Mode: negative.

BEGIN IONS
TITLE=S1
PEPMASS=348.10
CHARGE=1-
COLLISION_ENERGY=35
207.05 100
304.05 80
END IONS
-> Tentatively Ampicillin, CC1(C)SC2C(NC(=O)C(N)c3ccccc3)C(=O)N2C1C(=O)O or a related isomer (C16H19N3O4S, [M-H]-). A better scan would help confirm this. It comes off at 28.7 min.
Candidates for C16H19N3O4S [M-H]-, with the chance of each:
- Ampicillin, CC1(C)SC2C(NC(=O)C(N)c3ccccc3)C(=O)N2C1C(=O)O (56%)
- CC1(C)SC2CN(NC(=O)Cc3ccccc3)C(=O)N2C1C(=O)O (6%)
- Penicillin T, CC1(C)SC2C(NC(=O)Cc3ccc(N)cc3)C(=O)N2C1C(=O)O (6%)
- cephradine, CC1=C(C(=O)O)N2C(=O)C(NC(=O)C(N)C3=CCC=CC3)C2SC1 (4%)
- not listed (28%)

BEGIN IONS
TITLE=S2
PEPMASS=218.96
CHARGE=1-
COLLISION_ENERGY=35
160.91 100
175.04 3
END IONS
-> Ion formula probably C8H5Cl2O3-. A better scan would help confirm this. It comes off at 28.7 min.

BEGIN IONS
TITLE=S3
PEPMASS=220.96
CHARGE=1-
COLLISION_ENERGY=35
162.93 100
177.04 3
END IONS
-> Ion formula C8H5Cl2O3-; adduct and structure open. The selected precursor is its M+2 isotope peak. It comes off at 28.8 min.

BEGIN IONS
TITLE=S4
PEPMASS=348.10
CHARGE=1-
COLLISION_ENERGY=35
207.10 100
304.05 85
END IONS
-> Tentatively Ampicillin, CC1(C)SC2C(NC(=O)C(N)c3ccccc3)C(=O)N2C1C(=O)O or a related isomer (C16H19N3O4S, [M-H]-). A better scan would help confirm this. It comes off at 28.8 min.
Candidates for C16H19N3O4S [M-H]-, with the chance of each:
- Ampicillin, CC1(C)SC2C(NC(=O)C(N)c3ccccc3)C(=O)N2C1C(=O)O (56%)
- CC1(C)SC2CN(NC(=O)Cc3ccccc3)C(=O)N2C1C(=O)O (6%)
- Penicillin T, CC1(C)SC2C(NC(=O)Cc3ccc(N)cc3)C(=O)N2C1C(=O)O (6%)
- cephradine, CC1=C(C(=O)O)N2C(=O)C(NC(=O)C(N)C3=CCC=CC3)C2SC1 (4%)
- not listed (28%)

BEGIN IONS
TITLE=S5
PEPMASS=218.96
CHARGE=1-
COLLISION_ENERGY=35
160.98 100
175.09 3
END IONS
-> Ion formula probably C8H5Cl2O3-. It comes off at 28.8 min.

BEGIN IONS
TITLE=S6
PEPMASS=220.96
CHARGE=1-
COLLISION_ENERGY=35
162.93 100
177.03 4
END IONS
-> Ion formula probably C8H5Cl2O3-. The selected precursor is its M+2 isotope peak. It comes off at 28.8 min.

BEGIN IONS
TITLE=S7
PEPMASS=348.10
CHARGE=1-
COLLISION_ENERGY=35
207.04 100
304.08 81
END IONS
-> Tentatively Ampicillin, CC1(C)SC2C(NC(=O)C(N)c3ccccc3)C(=O)N2C1C(=O)O or a related isomer (C16H19N3O4S, [M-H]-). A better scan would help confirm this. It comes off at 28.8 min.
Candidates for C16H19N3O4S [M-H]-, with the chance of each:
- Ampicillin, CC1(C)SC2C(NC(=O)C(N)c3ccccc3)C(=O)N2C1C(=O)O (56%)
- CC1(C)SC2CN(NC(=O)Cc3ccccc3)C(=O)N2C1C(=O)O (6%)
- Penicillin T, CC1(C)SC2C(NC(=O)Cc3ccc(N)cc3)C(=O)N2C1C(=O)O (6%)
- cephradine, CC1=C(C(=O)O)N2C(=O)C(NC(=O)C(N)C3=CCC=CC3)C2SC1 (4%)
- not listed (28%)

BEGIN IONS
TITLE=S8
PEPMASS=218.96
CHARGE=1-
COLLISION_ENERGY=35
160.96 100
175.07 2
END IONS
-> Tentatively 2,4-Dichlorophenoxyacetic acid, O=C(O)COc1ccc(Cl)cc1Cl (C8H6Cl2O3, [M-H]-). It comes off at 28.8 min.

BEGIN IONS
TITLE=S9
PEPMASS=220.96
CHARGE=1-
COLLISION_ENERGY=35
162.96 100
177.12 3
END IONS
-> Ion formula probably C8H5Cl2O3-. The selected precursor is its M+2 isotope peak. It comes off at 28.8 min.

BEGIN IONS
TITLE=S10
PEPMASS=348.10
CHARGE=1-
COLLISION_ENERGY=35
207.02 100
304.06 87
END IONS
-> Ion formula probably C16H18N3O4S-. A better scan would help confirm this. It comes off at 28.8 min.

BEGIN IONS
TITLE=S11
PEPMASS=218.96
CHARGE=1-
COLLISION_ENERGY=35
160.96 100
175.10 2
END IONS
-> Ion formula C8H5Cl2O3-; adduct and structure open. A better scan would help confirm this. It comes off at 28.8 min.

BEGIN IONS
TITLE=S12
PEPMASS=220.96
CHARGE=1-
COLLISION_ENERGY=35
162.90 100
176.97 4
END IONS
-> Ion formula probably C8H5Cl2O3-. The selected precursor is its M+2 isotope peak. It comes off at 28.8 min.

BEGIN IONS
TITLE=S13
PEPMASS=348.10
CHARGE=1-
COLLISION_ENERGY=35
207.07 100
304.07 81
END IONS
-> Tentatively Ampicillin, CC1(C)SC2C(NC(=O)C(N)c3ccccc3)C(=O)N2C1C(=O)O or a related isomer (C16H19N3O4S, [M-H]-). A better scan would help confirm this. It comes off at 28.9 min.
Candidates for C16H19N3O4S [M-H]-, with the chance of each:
- Ampicillin, CC1(C)SC2C(NC(=O)C(N)c3ccccc3)C(=O)N2C1C(=O)O (56%)
- CC1(C)SC2CN(NC(=O)Cc3ccccc3)C(=O)N2C1C(=O)O (6%)
- Penicillin T, CC1(C)SC2C(NC(=O)Cc3ccc(N)cc3)C(=O)N2C1C(=O)O (6%)
- cephradine, CC1=C(C(=O)O)N2C(=O)C(NC(=O)C(N)C3=CCC=CC3)C2SC1 (4%)
- not listed (28%)

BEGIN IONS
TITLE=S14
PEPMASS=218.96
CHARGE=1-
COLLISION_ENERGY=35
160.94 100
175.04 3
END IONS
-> Ion formula probably C8H5Cl2O3-. It comes off at 28.9 min.

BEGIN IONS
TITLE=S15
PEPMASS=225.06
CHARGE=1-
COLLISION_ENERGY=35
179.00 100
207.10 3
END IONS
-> Ion formula probably C7H13O8-. It comes off at 28.9 min.

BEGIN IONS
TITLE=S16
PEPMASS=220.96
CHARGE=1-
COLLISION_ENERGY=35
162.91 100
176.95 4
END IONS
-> Ion formula probably C8H5Cl2O3-. The selected precursor is its M+2 isotope peak. It comes off at 28.9 min.

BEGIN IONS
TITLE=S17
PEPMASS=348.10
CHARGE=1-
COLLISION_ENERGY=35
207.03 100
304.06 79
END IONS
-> Tentatively Ampicillin, CC1(C)SC2C(NC(=O)C(N)c3ccccc3)C(=O)N2C1C(=O)O or a related isomer (C16H19N3O4S, [M-H]-). A better scan would help confirm this. It comes off at 28.9 min.
Candidates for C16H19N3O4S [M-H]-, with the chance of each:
- Ampicillin, CC1(C)SC2C(NC(=O)C(N)c3ccccc3)C(=O)N2C1C(=O)O (56%)
- CC1(C)SC2CN(NC(=O)Cc3ccccc3)C(=O)N2C1C(=O)O (6%)
- Penicillin T, CC1(C)SC2C(NC(=O)Cc3ccc(N)cc3)C(=O)N2C1C(=O)O (6%)
- cephradine, CC1=C(C(=O)O)N2C(=O)C(NC(=O)C(N)C3=CCC=CC3)C2SC1 (4%)
- not listed (28%)

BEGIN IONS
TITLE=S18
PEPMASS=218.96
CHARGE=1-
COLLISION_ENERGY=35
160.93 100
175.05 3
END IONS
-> Ion formula probably C8H5Cl2O3-. It comes off at 28.9 min.

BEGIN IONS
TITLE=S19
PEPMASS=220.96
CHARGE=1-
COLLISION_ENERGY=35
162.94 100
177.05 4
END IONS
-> Ion formula probably C8H5Cl2O3-. The selected precursor is its M+2 isotope peak. It comes off at 28.9 min.

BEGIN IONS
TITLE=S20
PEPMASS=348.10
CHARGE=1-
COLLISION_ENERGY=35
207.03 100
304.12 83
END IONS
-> Tentatively Ampicillin, CC1(C)SC2C(NC(=O)C(N)c3ccccc3)C(=O)N2C1C(=O)O or a related isomer (C16H19N3O4S, [M-H]-). A better scan would help confirm this. It comes off at 28.9 min.
Candidates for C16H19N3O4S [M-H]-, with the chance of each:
- Ampicillin, CC1(C)SC2C(NC(=O)C(N)c3ccccc3)C(=O)N2C1C(=O)O (56%)
- CC1(C)SC2CN(NC(=O)Cc3ccccc3)C(=O)N2C1C(=O)O (6%)
- Penicillin T, CC1(C)SC2C(NC(=O)Cc3ccc(N)cc3)C(=O)N2C1C(=O)O (6%)
- cephradine, CC1=C(C(=O)O)N2C(=O)C(NC(=O)C(N)C3=CCC=CC3)C2SC1 (4%)
- not listed (28%)

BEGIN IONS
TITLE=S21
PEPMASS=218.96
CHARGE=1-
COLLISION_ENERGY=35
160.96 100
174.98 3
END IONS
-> Ion formula probably C8H5Cl2O3-. It comes off at 28.9 min.

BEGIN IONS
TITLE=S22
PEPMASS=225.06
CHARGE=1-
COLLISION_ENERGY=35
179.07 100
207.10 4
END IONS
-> Ion formula probably C7H13O8-. A better scan would help confirm this. It comes off at 28.9 min.

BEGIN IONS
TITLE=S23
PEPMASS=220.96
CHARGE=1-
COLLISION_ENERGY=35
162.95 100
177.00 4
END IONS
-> Ion formula C8H5Cl2O3-; adduct and structure open. The selected precursor is its M+2 isotope peak. It comes off at 28.9 min.

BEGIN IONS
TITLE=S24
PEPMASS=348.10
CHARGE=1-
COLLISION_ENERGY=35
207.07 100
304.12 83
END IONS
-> Tentatively Ampicillin, CC1(C)SC2C(NC(=O)C(N)c3ccccc3)C(=O)N2C1C(=O)O or a related isomer (C16H19N3O4S, [M-H]-). A better scan would help confirm this. It comes off at 28.9 min.
Candidates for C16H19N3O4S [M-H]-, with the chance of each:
- Ampicillin, CC1(C)SC2C(NC(=O)C(N)c3ccccc3)C(=O)N2C1C(=O)O (68%)
- Penicillin T, CC1(C)SC2C(NC(=O)Cc3ccc(N)cc3)C(=O)N2C1C(=O)O (3%)
- not listed (29%)

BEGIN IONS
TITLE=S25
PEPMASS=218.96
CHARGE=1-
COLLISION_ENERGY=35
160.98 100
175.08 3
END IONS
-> Ion formula probably C8H5Cl2O3-. It comes off at 28.9 min.

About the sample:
Listed for the study as a whole: Jatropha curcas, blank sample
Mass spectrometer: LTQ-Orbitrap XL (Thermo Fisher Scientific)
Run details: isolate: KDRI2022_SE15_JC0004; tissue: fruit; dev stage: stage 4; organism: Jatropha curcas
Dataset: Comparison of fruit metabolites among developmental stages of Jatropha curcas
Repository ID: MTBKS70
